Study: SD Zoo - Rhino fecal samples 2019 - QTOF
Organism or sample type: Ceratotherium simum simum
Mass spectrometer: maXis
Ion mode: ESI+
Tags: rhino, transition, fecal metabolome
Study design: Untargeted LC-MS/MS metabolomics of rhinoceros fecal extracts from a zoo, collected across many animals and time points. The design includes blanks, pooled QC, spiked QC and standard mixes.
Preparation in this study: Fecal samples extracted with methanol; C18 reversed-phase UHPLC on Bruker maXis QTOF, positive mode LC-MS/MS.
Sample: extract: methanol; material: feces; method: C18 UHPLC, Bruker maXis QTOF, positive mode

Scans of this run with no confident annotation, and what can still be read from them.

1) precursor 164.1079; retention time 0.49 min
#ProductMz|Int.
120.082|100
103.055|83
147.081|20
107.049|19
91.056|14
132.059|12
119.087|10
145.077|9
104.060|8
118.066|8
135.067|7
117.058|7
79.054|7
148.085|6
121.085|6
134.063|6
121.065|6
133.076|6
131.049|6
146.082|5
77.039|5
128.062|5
Likely formula C10H13NO ([M+H]+, ion C10H14NO+).
Peaks: 77.039 = C6H5+ | 79.054 = C6H7+ | 103.055 = C8H7+ | 107.049 = C7H7O+ | 118.066 = C8H8N+ | 119.087 = C9H11+ | 120.082 = C8H10N+ | 121.065 = C8H9O+ | 147.081 = C10H11O+

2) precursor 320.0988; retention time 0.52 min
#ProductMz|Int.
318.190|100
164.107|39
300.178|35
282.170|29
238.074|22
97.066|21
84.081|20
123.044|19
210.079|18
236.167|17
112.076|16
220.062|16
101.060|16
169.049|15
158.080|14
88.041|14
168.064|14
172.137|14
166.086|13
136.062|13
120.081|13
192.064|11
Low-mass fragments fit 123.044 C7H7O2+, 120.081 C8H10N+, 112.076 C6H10NO+, 97.066 C6H9O+, 84.081 C5H10N+. Often a marker: 84.081 (lysine or pipecolate immonium); isomers are possible. No confident formula. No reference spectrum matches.

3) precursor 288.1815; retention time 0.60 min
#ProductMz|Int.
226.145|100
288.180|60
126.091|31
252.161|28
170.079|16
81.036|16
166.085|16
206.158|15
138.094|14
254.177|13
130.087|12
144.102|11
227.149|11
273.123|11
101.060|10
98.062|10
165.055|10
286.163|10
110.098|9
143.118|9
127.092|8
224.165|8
Mass differences fit 2 H2O to 252.161. Formula candidates: C14H26NO5+ 0.53. The first would be C14H25NO5 as [M+H]+. Under C14H26NO5+: fragment formulas: 252.161 C14H22NO3+, 226.145 C12H20NO3+, 224.165 C13H22NO2+, 144.102 C7H14NO2+, 130.087 C6H12NO2+, 126.091 C7H12NO+, 101.060 C5H9O2+. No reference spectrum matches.

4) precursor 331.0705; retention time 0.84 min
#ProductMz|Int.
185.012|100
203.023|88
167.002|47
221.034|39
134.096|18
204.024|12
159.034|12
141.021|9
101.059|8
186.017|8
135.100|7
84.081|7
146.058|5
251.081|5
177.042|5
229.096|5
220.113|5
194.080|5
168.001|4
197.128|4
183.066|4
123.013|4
Likely metal adduct ion.

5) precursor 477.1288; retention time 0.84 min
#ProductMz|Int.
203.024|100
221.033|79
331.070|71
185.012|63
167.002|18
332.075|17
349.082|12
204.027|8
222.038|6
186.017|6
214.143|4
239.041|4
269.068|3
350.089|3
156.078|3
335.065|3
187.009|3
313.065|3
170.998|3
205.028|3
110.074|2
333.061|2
Likely metal adduct ion.

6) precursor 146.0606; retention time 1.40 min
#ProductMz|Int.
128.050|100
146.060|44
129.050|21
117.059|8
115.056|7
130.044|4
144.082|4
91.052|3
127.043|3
Composition C9H8NO+; not identified further. This scan alone may not settle the call.
Peaks: 128.050 = C9H6N+ | 146.060 = C9H8NO+ precursor

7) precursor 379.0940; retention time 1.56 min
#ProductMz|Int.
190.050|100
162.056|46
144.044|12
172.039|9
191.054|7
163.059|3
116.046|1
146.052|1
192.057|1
[2M+H]+ of C10H7NO3; best candidate, uncertain: Kynurenic acid, O=C(O)c1cc(=O)c2ccccc2[nH]1. Another ion of the same compound would help confirm this.
Peaks: 144.044 = C9H6NO+ | 162.056 = C9H8NO2+ | 172.039 = C10H6NO2+ | 190.050 = C10H8NO3+

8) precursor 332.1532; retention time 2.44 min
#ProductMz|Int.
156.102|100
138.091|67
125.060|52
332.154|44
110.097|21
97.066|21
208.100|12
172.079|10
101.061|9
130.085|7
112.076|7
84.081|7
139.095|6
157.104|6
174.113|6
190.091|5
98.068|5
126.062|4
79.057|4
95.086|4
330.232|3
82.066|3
Tentative composition C15H26NO5S+.
Peaks: 84.081 = C5H10N+ | 97.066 = C6H9O+ | 101.061 = C5H9O2+ | 110.097 = C7H12N+ | 112.076 = C6H10NO+ | 125.060 = C7H9O2+ | 138.091 = C8H12NO+ | 156.102 = C8H14NO2+ | 172.079 = C8H14NOS+ | 174.113 = C8H16NO3+ | 190.091 = C8H16NO2S+ | 332.154 = C15H26NO5S+ precursor

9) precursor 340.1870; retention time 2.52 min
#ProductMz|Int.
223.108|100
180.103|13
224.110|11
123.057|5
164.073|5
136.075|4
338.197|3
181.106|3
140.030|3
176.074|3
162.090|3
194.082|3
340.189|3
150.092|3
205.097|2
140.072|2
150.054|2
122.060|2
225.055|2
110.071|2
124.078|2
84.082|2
Formula candidates: C16H26N3O5+ 0.23. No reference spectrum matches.

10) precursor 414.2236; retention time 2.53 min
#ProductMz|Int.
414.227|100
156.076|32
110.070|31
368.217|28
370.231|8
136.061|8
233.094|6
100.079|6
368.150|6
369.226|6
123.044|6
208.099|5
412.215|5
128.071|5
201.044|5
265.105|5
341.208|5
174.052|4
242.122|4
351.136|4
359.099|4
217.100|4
Mass differences fit CH2O2 to 368.217. Low-mass fragments fit 128.071 C6H10NO2+. No confident formula. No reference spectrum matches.

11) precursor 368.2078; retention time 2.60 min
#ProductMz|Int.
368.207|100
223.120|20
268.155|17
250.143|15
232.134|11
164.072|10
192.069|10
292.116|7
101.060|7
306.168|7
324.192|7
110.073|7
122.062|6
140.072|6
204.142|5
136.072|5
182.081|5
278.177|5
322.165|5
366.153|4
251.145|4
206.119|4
Low-mass fragments fit 140.072 C7H10NO2+, 101.060 C5H9O2+. No confident formula. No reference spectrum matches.

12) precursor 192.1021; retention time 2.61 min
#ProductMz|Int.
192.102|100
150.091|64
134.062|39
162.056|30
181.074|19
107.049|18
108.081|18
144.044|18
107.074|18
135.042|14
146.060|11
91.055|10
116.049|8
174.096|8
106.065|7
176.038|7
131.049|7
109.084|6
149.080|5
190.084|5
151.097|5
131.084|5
Composition C11H14NO2+; not identified further.

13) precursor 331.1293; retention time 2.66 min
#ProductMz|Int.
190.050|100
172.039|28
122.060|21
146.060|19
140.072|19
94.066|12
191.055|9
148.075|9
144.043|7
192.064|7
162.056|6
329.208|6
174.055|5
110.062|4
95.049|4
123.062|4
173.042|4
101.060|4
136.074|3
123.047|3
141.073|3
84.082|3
Tentative composition C17H19N2O5+.
Peaks: 94.066 = C6H8N+ | 95.049 = C6H7O+ | 122.060 = C7H8NO+ | 140.072 = C7H10NO2+ | 146.060 = C9H8NO+ | 162.056 = C9H8NO2+ | 172.039 = C10H6NO2+ | 174.055 = C10H8NO2+ | 190.050 = C10H8NO3+

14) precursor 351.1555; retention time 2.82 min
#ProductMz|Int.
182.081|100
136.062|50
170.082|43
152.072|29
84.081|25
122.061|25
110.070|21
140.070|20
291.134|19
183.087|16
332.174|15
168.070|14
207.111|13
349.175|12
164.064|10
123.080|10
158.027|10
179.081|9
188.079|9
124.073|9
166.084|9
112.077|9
Mass differences fit C2H4O2 to 291.134. Low-mass fragments fit 170.082 C8H12NO3+, 152.072 C8H10NO2+, 136.062 C5H6N5+, 112.077 C6H10NO+, 84.081 C5H10N+. Often a marker: 136.062 (protonated adenine), 84.081 (lysine or pipecolate immonium); isomers are possible. No confident formula. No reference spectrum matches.

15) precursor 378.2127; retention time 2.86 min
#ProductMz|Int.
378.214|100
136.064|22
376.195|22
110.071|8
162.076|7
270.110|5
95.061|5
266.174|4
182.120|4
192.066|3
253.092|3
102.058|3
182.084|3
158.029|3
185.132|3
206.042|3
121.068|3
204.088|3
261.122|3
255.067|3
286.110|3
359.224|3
Low-mass fragments fit 110.071 C5H8N3+, 95.061 C5H7N2+. Often a marker: 110.071 (histidine immonium); isomers are possible. No confident formula. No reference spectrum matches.

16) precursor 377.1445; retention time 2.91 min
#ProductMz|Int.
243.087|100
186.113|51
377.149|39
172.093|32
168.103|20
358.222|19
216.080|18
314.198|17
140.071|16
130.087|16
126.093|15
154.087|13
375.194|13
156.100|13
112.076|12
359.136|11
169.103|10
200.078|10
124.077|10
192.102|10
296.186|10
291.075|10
[M+H]+ of C17H20N4O6; best candidate, uncertain: Riboflavin, Cc1cc2nc3c(=O)[nH]c(=O)nc-3n(CC(O)C(O)C(O)CO)c2cc1C. This scan alone may not settle the call.
Peaks: 112.076 = C6H10NO+ | 126.093 = C7H12NO+ | 130.087 = C6H12NO2+ | 140.071 = C7H10NO2+ | 154.087 = C8H12NO2+ | 168.103 = C9H14NO2+ | 186.113 = C9H16NO3+ | 192.102 = C11H14NO2+ | 216.080 = C13H12O3+• | 243.087 = C11H15O6+ | 359.136 = C17H19N4O5+ | 377.149 = C17H21N4O6+ precursor
Chance of each structure for C17H20N4O6 [M+H]+: 0.53 Riboflavin, Cc1cc2nc3c(=O)[nH]c(=O)nc-3n(CC(O)C(O)C(O)CO)c2cc1C | 0.06 Cc1cccc2c1nc1c(=O)n(C)c(=O)nc-1n2CC(O)C(O)C(O)CO | 0.05 Cc1cc2nc3[nH]c(=O)n(CC(O)C(O)C(O)CO)c(=O)c3nc2cc1C | 0.04 Cc1cc2nc(-c3nnco3)c(=O)n(CC(O)C(O)C(O)CO)c2cc1C | 0.04 Cc1cc2nc3c(=O)[nH]c(=O)[nH]c3nc2cc1CCC(O)C(O)C(O)CO | 0.28 other

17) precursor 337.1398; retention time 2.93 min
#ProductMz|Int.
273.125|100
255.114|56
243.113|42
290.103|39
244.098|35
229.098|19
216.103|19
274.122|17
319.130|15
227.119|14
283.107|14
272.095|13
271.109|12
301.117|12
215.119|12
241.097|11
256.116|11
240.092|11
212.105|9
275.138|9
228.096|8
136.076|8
Likely formula C16H20N2O6 ([M+H]+, ion C16H21N2O6+).
Peaks: 136.076 = C8H10NO+ | 215.119 = C13H15N2O+ | 216.103 = C13H14NO2+ | 227.119 = C14H15N2O+ | 229.098 = C13H13N2O2+ | 241.097 = C14H13N2O2+ | 243.113 = C14H15N2O2+ | 244.098 = C14H14NO3+ | 255.114 = C15H15N2O2+ | 271.109 = C15H15N2O3+ | 273.125 = C15H17N2O3+ | 283.107 = C13H17NO6+• | 290.103 = C15H16NO5+ | 319.130 = C16H19N2O5+

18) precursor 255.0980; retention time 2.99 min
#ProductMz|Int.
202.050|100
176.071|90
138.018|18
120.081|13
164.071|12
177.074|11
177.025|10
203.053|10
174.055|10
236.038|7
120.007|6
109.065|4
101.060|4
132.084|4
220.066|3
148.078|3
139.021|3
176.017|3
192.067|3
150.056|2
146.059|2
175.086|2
Composition C11H15N2O5+; not identified further.
Peaks: 120.081 = C8H10N+ | 138.018 = C6H4NO3+ | 164.071 = C9H10NO2+ | 174.055 = C10H8NO2+ | 176.071 = C10H10NO2+

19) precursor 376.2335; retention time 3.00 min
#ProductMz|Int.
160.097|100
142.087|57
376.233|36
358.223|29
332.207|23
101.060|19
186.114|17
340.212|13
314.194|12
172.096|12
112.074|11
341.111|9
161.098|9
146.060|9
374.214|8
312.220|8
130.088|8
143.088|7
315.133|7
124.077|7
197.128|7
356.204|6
Tentative composition C18H34NO7+.
Peaks: 101.060 = C5H9O2+ | 124.077 = C7H10NO+ | 142.087 = C7H12NO2+ | 146.060 = C9H8NO+ | 160.097 = C7H14NO3+ | 186.114 = C9H16NO3+ | 312.220 = C17H30NO4+ | 332.207 = C16H30NO6+ | 340.212 = C18H30NO5+ | 358.223 = C18H32NO6+ | 376.233 = C18H34NO7+ precursor

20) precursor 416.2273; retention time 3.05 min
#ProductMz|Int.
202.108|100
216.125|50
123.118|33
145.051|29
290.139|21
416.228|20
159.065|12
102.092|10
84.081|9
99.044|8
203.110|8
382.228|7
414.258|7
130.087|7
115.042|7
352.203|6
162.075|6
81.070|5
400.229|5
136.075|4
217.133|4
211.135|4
Likely formula C20H33NO8 ([M+H]+, ion C20H34NO8+).
Peaks: 81.070 = C6H9+ | 84.081 = C5H10N+ | 99.044 = C5H7O2+ | 102.092 = C5H12NO+ | 123.118 = C9H15+ | 130.087 = C6H12NO2+ | 159.065 = C7H11O4+ | 202.108 = C9H16NO4+ | 216.125 = C10H18NO4+ | 416.228 = C20H34NO8+ precursor

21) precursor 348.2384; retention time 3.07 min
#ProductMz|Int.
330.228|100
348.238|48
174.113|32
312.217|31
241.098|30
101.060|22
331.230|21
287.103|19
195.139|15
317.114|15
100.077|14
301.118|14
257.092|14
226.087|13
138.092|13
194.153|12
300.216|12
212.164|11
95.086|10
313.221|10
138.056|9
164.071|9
Tentative composition C17H34NO6+.
Peaks: 95.086 = C7H11+ | 100.077 = C5H10NO+ | 101.060 = C5H9O2+ | 138.056 = C7H8NO2+ | 138.092 = C8H12NO+ | 164.071 = C9H10NO2+ | 174.113 = C8H16NO3+ | 312.217 = C17H30NO4+ | 330.228 = C17H32NO5+ | 348.238 = C17H34NO6+ precursor

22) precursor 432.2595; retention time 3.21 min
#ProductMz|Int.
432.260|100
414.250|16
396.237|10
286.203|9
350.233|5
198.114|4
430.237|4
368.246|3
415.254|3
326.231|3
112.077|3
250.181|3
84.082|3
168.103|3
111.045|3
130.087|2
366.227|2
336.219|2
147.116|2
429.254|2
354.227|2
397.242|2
Mass differences fit H2O to 414.250, C6H10O4 to 286.203. Low-mass fragments fit 168.103 C9H14NO2+, 130.087 C6H12NO2+, 112.077 C6H10NO+, 111.045 C6H7O2+. No confident formula. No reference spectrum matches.
